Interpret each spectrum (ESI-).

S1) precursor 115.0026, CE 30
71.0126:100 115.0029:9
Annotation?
Ion C4H3O4-, likely [M-H]- of C4H4O4; structure open. A better scan would help confirm this. Confidence 0.84. Retention 9.3 min.
Assigned peaks: 71.0126 C3H3O2- (loss of CO2); 115.0029 precursor

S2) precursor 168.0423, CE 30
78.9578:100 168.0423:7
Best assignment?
Ion C4H11NO4P-, likely [M-H]- of C4H12NO4P; structure open. A better scan would help confirm this. Confidence 0.92. Retention 9.3 min.
Assigned peaks: 78.9578 O3P- (loss of C4H11NO); 168.0423 precursor
Ranked candidates for C4H12NO4P [M-H]-: Demanyl phosphate, CN(C)CCOP(=O)(O)O: 37%; (2-amino-2-methylpropyl) dihydrogen phosphate, CC(C)(N)COP(=O)(O)O: 6%; other: 57%

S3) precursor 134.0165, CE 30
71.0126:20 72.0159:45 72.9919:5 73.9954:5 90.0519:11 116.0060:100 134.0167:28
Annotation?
Ion formula probably C4H5O5-. What was isolated is the M+1 isotope of that ion. Retention 9.3 min.

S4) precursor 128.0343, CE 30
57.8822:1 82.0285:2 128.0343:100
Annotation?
Ion formula probably C5H6NO3-. A better scan would help confirm this. Confidence 0.89. Retention 9.3 min.
Assigned peaks: 82.0285 C4H4NO- (loss of CH2O2); 128.0343 precursor

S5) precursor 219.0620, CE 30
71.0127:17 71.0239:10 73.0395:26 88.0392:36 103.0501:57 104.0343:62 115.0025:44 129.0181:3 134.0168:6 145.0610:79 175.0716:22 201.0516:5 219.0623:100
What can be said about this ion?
Tentatively H-ser-asp-oh, NC(CO)C(=O)NC(CC(=O)O)C(=O)O or a related isomer (C7H12N2O6, [M-H]-). Class: Carboxylic acids and derivatives. Confidence 0.63. Retention 9.3 min.
Assigned peaks: 71.0127 C3H3O2- (loss of C4H8N2O4); 71.0239 C2H3N2O- (loss of C5H8O5); 73.0395 C2H5N2O- (loss of C5H6O5); 88.0392 C3H6NO2- (loss of C4H5NO4); 103.0501 C3H7N2O2- (loss of C4H4O4); 104.0343 C3H6NO3- (loss of C4H5NO3); 115.0025 C4H3O4- (loss of C3H8N2O2); 129.0181 C5H5O4- (loss of C2H6N2O2); 145.0610 C5H9N2O3- (loss of C2H2O3); 175.0716 C6H11N2O4- (loss of CO2); 201.0516 C7H9N2O5- (loss of H2O); 219.0623 precursor
Ranked candidates for C7H12N2O6 [M-H]-: H-ser-asp-oh, NC(CO)C(=O)NC(CC(=O)O)C(=O)O: 63%; other: 37%

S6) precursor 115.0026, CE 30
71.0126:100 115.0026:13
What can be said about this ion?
Ion C4H3O4-, likely [M-H]- of C4H4O4; structure open. A better scan would help confirm this. Confidence 0.79. Retention 9.3 min.
Assigned peaks: 71.0126 C3H3O2- (loss of CO2); 115.0026 precursor
Ranked candidates for C4H4O4 [M-H]-: Fumaric acid, O=C(O)C=CC(=O)O: 31%; 2-oxooxetane-3-carboxylic acid, O=C(O)C1COC1=O: 5%; 3-hydroxy-4-oxobut-2-enoic acid, O=CC(O)=CC(=O)O: 3%; other: 61%

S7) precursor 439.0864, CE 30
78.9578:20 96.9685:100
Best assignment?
Ion formula probably C12H24O15P-. Confidence 0.67. Retention 9.4 min.
Assigned peaks: 78.9578 O3P-; 96.9685 H2O4P-

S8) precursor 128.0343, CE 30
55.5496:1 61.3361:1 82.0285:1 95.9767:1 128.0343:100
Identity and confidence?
The ion is C5H6NO3-. A better scan would help confirm this. Retention 9.4 min.

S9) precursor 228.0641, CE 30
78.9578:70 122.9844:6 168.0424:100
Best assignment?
[M+HCOO]- of C5H14NO4P, probably Phosphocholine, C[N+](C)(C)CCOP(=O)([O-])O. Confidence 0.88. Retention 9.4 min.
Assigned peaks: 78.9578 O3P- metaphosphate; 122.9844 C2H4O4P- (loss of C4H11NO2); 168.0424 C4H11NO4P- (*[N+](C)(C)CCOP(=O)([O-])O)
Ranked candidates: Phosphocholine, C[N+](C)(C)CCOP(=O)([O-])O as [M+HCOO]-: 88%; Demanyl phosphate, CN(C)CCOP(=O)(O)O as [M+CH3COO]-: 3%; other: 9%

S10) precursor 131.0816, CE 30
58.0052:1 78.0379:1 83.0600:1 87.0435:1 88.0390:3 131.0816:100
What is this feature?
Ion formula probably C5H11N2O2-. Confidence 0.51. Retention 9.4 min.
Assigned peaks: 83.0600 C4H7N2- (loss of CH4O2); 87.0435 C4H7O2- (loss of CH4N2); 88.0390 C3H6NO2- (loss of C2H5N); 131.0816 precursor

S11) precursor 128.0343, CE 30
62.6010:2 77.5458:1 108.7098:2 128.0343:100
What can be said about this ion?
Ion formula probably C5H6NO3-. A better scan would help confirm this. Retention 9.4 min.

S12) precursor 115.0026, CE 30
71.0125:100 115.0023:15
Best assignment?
Ion C4H3O4-, likely [M-H]- of C4H4O4; structure open. A better scan would help confirm this. Confidence 0.78. Retention 9.5 min.
Assigned peaks: 71.0125 C3H3O2- (loss of CO2); 115.0023 precursor
Ranked candidates for C4H4O4 [M-H]-: Fumaric acid, O=C(O)C=CC(=O)O: 33%; 3-hydroxy-4-oxobut-2-enoic acid, O=CC(O)=CC(=O)O: 3%; other: 64%

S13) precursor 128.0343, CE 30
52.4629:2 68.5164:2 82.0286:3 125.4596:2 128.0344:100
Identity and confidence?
Ion formula probably C5H6NO3-. A better scan would help confirm this. Retention 9.5 min.

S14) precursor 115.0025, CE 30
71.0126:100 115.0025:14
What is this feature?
Ion C4H3O4-, likely [M-H]- of C4H4O4; structure open. A better scan would help confirm this. Confidence 0.78. Retention 9.5 min.
Assigned peaks: 71.0126 C3H3O2- (loss of CO2); 115.0025 precursor
Ranked candidates for C4H4O4 [M-H]-: Fumaric acid, O=C(O)C=CC(=O)O: 33%; 3-hydroxy-4-oxobut-2-enoic acid, O=CC(O)=CC(=O)O: 3%; other: 64%

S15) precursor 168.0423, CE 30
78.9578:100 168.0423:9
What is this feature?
Ion C4H11NO4P-, likely [M-H]- of C4H12NO4P; structure open. Class: Organic phosphoric acids and derivatives. A better scan would help confirm this. Confidence 0.92. Retention 9.5 min.
Assigned peaks: 78.9578 O3P- (loss of C4H11NO); 168.0423 precursor
Ranked candidates for C4H12NO4P [M-H]-: Demanyl phosphate, CN(C)CCOP(=O)(O)O: 37%; (2-amino-2-methylpropyl) dihydrogen phosphate, CC(C)(N)COP(=O)(O)O: 6%; other: 57%

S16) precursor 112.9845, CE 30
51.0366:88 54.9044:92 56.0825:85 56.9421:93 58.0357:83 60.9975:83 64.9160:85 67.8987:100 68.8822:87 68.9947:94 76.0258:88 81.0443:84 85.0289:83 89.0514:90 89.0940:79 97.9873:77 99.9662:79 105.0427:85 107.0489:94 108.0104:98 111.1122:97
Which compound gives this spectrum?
Ion formula probably C2F3O2-. A better scan would help confirm this. Much of the strong signal is not assigned to this ion. Retention 9.5 min.

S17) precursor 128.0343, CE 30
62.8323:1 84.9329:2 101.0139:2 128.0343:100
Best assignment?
Ion formula probably C5H6NO3-. A better scan would help confirm this. Retention 9.5 min.

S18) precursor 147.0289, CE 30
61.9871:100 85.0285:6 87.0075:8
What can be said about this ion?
The ion is C5H7O5-. Much of the strong signal is not assigned to this ion. The spectrum may be mixed. Retention 9.5 min.

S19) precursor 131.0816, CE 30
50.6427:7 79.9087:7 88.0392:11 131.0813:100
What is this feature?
The ion is C5H11N2O2-. A better scan would help confirm this. Retention 9.5 min.

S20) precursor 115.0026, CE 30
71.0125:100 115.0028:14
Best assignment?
Ion C4H3O4-, likely [M-H]- of C4H4O4; structure open. A better scan would help confirm this. Confidence 0.71. Retention 9.6 min.
Assigned peaks: 71.0125 C3H3O2- (loss of CO2); 115.0028 precursor
Ranked candidates for C4H4O4 [M-H]-: Fumaric acid, O=C(O)C=CC(=O)O: 27%; other: 73%

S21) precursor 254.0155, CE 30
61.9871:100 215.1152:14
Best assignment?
Likely inorganic or metal-containing ion. Confidence 0.65. Retention 9.6 min.

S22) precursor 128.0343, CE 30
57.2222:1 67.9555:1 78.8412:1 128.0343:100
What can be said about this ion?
Ion formula probably C5H6NO3-. A better scan would help confirm this. Retention 9.6 min.

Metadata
Sample origin: Arabidopsis thaliana
Acquired on: Thermo Q Exactive HF hybrid Orbitrap
Material: plant tissue
Method: HILIC amide, negative mode
Title: Arabidopsis Nit1 knockout metabolomics
Repository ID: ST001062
